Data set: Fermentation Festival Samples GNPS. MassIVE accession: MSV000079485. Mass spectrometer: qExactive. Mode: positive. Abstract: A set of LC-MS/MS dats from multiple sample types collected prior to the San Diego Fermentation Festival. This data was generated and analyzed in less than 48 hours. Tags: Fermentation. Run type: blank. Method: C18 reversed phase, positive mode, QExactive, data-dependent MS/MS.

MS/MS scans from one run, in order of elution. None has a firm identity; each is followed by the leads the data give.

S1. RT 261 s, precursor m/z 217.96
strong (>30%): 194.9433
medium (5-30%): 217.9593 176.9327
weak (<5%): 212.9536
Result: Reads as inorganic or metal-containing ion.

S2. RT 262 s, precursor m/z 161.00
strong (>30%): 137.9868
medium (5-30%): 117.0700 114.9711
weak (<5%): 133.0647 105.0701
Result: Reads as inorganic or metal-containing ion.

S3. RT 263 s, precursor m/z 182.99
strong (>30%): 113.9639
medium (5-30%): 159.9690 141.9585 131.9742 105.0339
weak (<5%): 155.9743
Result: Reads as inorganic or metal-containing ion.

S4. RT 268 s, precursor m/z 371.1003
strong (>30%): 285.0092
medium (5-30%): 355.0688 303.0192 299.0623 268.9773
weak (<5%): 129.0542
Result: Reads as siloxane background ion.

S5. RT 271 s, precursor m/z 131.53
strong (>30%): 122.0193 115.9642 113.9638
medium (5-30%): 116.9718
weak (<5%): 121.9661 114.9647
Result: Reads as inorganic or metal-containing ion.

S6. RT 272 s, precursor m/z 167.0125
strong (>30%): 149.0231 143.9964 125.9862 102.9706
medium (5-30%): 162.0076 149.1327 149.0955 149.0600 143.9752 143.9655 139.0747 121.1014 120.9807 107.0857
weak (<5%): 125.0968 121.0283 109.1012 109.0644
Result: Reads as metal adduct ion.

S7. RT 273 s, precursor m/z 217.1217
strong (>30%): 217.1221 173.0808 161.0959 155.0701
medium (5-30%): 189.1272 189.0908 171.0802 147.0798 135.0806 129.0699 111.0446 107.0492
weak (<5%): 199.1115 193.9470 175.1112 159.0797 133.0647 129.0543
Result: Small ions: 129.0699 C10H9+. Formula: undetermined. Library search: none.

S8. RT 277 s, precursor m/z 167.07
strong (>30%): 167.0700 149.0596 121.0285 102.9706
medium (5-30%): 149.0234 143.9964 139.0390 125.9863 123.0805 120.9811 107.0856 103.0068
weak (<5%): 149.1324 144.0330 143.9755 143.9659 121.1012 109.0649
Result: Small ions: 107.0856 C8H11+. Formula: undetermined. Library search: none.
